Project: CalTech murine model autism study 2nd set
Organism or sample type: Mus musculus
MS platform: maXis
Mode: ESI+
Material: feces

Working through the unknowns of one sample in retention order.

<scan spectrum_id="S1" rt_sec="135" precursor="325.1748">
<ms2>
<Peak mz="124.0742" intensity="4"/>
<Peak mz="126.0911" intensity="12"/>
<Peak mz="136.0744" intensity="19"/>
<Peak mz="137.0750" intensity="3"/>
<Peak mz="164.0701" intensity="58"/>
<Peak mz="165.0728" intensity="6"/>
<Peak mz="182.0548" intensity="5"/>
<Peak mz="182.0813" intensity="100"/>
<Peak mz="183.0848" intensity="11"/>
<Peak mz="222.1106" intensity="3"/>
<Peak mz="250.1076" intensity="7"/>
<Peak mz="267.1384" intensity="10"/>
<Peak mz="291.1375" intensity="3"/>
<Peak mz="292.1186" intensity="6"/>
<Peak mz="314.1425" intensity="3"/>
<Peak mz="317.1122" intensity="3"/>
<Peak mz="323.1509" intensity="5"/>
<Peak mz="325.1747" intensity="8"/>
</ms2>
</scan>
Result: Ion formula probably C16H25N2O5+. The call may need more than this one scan.

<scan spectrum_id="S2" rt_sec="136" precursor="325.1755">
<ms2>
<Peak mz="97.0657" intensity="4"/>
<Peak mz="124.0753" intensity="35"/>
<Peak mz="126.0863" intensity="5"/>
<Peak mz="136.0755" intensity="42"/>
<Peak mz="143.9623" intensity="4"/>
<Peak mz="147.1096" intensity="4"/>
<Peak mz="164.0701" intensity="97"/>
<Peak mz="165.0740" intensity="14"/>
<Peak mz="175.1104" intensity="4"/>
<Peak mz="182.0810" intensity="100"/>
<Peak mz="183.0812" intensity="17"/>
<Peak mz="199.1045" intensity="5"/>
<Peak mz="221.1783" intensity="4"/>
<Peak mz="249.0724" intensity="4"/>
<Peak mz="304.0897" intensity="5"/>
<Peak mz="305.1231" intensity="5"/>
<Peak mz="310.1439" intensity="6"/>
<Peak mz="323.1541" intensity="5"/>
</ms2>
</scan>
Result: Ion formula probably C16H25N2O5+. The call may need more than this one scan.

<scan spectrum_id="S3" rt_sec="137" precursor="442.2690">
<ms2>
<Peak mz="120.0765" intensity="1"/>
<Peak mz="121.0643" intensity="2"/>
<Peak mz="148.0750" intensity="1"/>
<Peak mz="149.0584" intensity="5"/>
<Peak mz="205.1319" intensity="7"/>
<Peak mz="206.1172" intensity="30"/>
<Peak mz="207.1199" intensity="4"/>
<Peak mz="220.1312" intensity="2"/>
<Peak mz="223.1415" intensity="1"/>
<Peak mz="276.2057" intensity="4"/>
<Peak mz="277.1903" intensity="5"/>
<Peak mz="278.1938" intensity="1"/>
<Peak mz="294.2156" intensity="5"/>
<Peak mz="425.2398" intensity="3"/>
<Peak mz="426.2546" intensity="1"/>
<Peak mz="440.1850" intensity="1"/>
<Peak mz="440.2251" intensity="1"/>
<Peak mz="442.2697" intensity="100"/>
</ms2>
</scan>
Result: Precursor loses NH3 to 425.2398. Fragments: 294.2156 C16H28N3O2+, 206.1172 C12H16NO2+, 205.1319 C12H17N2O+. C25H36N3O4+; most likely C25H35N3O4 as [M+H]+. No structure assigned. Likely class: Phenols.
Chance of each structure for C25H35N3O4 [M+H]+: NCCCCN(CCCNC(=O)CCc1ccc(O)cc1)C(=O)CCc1ccc(O)cc1 (in silico) 11% | O=C(CCc1ccc(O)cc1)NCCCCNCCCNC(=O)CCc1ccc(O)cc1 (in silico) 5% | none of these 84%

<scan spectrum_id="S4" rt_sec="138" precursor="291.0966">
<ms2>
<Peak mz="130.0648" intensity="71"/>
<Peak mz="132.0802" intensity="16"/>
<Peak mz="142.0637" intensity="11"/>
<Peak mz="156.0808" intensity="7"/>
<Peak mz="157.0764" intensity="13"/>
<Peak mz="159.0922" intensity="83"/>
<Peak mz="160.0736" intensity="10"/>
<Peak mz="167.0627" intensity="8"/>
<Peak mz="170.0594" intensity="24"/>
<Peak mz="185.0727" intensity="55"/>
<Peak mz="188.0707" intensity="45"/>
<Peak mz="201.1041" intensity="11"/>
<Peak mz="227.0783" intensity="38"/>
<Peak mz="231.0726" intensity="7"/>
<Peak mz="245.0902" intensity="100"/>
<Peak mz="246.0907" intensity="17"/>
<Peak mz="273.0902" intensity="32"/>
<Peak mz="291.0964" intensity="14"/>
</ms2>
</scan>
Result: Precursor loses CH2O2 to 245.0902, CH2O2 + H2O to 227.0783. Fragment formulas: 245.0902 C13H13N2O3+, 159.0922 C10H11N2+. [M+H]+ of C14H14N2O5; best candidate, uncertain: Malonyltryptophan, O=C(O)CC(=O)NC(Cc1c[nH]c2ccccc12)C(=O)O. Likely class: Carboxylic acids and derivatives.
Chance of each structure for C14H14N2O5 [M+H]+: Malonyltryptophan, O=C(O)CC(=O)NC(Cc1c[nH]c2ccccc12)C(=O)O 65% | none of these 35%

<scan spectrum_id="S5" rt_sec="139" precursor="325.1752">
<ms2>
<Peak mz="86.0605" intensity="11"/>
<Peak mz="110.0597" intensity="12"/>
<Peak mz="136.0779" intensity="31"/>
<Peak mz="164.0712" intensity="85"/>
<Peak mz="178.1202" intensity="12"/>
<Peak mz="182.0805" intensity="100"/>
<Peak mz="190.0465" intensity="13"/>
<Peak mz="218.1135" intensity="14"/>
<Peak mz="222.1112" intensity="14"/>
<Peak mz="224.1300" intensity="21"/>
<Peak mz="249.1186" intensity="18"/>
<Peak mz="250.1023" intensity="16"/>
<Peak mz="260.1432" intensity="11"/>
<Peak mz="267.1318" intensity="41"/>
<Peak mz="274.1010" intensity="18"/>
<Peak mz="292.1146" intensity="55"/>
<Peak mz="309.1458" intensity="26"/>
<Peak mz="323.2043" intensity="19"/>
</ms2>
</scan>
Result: Ion formula probably C16H25N2O5+. The call may need more than this one scan.

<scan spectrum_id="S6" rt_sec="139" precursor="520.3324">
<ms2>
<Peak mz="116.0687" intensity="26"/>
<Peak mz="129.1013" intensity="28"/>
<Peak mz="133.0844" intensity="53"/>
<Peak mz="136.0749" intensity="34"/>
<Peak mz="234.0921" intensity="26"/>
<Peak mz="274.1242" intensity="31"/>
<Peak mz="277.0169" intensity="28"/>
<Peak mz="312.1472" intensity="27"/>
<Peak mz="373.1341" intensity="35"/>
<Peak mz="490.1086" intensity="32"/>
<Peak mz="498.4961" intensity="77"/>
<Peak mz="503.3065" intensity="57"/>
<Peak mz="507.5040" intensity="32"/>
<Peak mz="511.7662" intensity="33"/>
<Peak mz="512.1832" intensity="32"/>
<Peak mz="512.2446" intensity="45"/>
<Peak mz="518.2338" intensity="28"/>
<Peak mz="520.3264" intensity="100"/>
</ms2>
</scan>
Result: Ion formula probably C22H50NO12+. A better scan would help confirm this.

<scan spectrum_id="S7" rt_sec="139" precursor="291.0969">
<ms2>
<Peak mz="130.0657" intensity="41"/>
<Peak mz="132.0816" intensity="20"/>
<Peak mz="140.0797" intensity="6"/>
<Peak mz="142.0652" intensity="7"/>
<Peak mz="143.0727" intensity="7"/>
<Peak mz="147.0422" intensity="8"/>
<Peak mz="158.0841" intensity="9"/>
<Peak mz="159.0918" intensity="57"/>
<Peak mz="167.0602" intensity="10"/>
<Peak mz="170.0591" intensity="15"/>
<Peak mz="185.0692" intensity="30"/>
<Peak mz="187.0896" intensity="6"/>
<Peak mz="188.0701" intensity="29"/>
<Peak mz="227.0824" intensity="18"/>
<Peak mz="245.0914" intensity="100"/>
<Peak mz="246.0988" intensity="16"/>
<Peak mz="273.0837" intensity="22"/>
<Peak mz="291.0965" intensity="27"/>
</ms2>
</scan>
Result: Precursor loses H2O to 273.0837, CH2O2 to 245.0914. Peaks explained: 245.0914 C13H13N2O3+, 159.0918 C10H11N2+, 130.0657 C9H8N+. [M+H]+ of C14H14N2O5; best candidate, uncertain: Malonyltryptophan, O=C(O)CC(=O)NC(Cc1c[nH]c2ccccc12)C(=O)O. Likely class: Carboxylic acids and derivatives.
Chance of each structure for C14H14N2O5 [M+H]+: Malonyltryptophan, O=C(O)CC(=O)NC(Cc1c[nH]c2ccccc12)C(=O)O 64% | none of these 36%

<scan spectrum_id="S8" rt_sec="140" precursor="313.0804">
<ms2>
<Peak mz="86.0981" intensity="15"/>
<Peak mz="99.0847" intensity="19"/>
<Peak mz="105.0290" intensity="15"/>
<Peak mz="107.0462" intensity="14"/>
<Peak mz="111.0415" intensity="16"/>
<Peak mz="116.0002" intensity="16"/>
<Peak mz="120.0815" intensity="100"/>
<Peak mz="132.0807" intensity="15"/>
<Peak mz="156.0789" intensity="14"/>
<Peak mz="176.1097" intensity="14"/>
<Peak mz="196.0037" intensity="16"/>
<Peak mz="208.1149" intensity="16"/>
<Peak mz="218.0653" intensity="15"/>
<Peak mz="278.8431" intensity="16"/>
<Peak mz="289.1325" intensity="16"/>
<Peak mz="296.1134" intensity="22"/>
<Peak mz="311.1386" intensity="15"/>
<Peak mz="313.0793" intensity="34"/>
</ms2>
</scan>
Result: [M+Na]+ of C14H14N2O5; best candidate, uncertain: Malonyltryptophan, O=C(O)CC(=O)NC(Cc1c[nH]c2ccccc12)C(=O)O. Likely class: Carboxylic acids and derivatives. Another ion of the same compound would help confirm this.

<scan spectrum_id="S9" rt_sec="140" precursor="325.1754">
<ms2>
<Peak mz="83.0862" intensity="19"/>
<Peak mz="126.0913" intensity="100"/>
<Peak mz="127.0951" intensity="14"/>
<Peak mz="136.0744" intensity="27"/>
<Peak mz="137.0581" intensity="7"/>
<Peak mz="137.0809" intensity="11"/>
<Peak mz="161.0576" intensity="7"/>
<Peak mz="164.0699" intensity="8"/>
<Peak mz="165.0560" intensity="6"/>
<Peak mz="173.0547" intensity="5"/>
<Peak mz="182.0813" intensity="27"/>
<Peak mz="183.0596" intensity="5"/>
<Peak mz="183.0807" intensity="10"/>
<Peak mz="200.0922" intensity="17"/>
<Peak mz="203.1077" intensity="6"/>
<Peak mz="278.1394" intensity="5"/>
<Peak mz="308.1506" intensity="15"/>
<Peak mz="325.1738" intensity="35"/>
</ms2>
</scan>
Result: Peaks explained: 200.0922 C9H14NO4+, 182.0813 C9H12NO3+, 137.0809 C5H13O4+, 136.0744 C8H10NO+, 126.0913 C7H12NO+, 83.0862 C6H11+. Ion formula probably C16H25N2O5+.

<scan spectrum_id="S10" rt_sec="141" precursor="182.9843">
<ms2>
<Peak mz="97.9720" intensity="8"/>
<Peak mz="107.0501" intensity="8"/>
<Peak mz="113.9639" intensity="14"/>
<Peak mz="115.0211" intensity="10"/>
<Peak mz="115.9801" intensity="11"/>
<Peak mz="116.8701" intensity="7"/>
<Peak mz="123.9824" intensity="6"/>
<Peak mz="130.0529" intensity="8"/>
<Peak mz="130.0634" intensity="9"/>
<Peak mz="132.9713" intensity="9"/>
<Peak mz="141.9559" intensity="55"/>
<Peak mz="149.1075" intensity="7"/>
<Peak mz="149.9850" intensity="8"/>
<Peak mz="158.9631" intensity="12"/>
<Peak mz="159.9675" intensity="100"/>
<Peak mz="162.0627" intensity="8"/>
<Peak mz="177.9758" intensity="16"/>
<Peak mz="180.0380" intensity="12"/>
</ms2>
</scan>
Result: Reads as inorganic or metal-containing ion.

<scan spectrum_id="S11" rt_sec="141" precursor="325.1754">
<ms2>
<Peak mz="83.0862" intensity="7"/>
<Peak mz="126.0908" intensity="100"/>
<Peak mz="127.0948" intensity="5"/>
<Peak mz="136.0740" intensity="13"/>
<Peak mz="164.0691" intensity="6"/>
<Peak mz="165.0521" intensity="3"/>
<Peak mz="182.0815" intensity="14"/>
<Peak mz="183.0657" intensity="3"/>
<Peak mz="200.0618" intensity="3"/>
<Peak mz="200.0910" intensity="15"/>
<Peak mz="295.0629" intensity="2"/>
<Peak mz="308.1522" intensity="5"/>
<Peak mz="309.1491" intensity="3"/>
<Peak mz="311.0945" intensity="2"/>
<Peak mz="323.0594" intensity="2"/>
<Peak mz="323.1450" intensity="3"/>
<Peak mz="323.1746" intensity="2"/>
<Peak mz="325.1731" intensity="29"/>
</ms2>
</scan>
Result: Assigned ions: 200.0910 C9H14NO4+, 182.0815 C9H12NO3+, 164.0691 C9H10NO2+, 136.0740 C8H10NO+, 126.0908 C7H12NO+, 83.0862 C6H11+. Ion formula probably C16H25N2O5+.

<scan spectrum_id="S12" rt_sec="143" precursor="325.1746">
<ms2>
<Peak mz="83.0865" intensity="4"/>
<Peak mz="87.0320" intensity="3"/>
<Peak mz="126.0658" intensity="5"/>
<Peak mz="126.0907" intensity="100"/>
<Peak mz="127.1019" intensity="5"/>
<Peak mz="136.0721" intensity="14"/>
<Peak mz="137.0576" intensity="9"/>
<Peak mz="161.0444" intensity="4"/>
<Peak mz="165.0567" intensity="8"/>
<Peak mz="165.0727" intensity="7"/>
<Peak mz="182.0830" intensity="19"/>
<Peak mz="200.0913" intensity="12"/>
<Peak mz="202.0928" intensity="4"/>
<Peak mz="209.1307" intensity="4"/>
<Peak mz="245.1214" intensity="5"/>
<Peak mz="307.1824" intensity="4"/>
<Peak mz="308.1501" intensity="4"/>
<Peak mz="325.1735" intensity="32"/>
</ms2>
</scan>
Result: Peaks explained: 200.0913 C9H14NO4+, 126.0907 C7H12NO+. Ion formula probably C16H25N2O5+.

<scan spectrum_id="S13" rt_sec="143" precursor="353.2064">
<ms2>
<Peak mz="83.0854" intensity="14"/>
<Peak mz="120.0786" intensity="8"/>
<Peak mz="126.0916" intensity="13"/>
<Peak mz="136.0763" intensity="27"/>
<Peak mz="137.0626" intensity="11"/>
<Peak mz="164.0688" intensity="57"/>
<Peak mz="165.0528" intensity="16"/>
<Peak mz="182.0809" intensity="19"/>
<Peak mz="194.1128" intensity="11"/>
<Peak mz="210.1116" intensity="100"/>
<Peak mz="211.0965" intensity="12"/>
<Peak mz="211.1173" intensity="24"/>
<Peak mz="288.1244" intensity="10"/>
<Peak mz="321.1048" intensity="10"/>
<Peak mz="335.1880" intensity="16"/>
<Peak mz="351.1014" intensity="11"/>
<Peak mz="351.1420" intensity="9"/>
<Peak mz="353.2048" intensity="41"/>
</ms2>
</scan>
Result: Small ions: 136.0763 C8H10NO+, 126.0916 C7H12NO+, 83.0854 C6H11+. Tentative formulas, best first: C18H29N2O5+ (score 0.10, explains 63%).

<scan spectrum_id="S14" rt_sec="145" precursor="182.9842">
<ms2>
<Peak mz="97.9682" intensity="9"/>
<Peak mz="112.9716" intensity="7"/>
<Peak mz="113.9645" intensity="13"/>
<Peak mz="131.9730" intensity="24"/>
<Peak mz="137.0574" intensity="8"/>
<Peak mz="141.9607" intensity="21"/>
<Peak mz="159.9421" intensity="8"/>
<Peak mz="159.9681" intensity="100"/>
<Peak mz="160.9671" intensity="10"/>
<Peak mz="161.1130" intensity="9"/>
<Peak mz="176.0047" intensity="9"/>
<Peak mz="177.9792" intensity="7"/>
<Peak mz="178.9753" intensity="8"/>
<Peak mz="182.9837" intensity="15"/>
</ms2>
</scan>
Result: Reads as inorganic or metal-containing ion.

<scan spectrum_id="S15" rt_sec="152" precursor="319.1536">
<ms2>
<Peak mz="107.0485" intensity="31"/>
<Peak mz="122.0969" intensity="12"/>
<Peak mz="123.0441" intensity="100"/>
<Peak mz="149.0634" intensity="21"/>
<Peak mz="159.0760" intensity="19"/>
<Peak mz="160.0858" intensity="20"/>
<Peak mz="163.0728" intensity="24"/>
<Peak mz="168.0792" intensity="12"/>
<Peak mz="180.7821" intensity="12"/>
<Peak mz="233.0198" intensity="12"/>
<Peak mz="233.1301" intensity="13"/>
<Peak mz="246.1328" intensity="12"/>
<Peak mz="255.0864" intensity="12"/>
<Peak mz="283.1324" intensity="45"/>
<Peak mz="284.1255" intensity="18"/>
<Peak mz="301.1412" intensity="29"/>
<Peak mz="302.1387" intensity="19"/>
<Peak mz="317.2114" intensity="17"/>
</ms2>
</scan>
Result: Precursor loses H2O to 301.1412, 2 H2O to 283.1324. Small ions: 122.0969 C8H12N+.
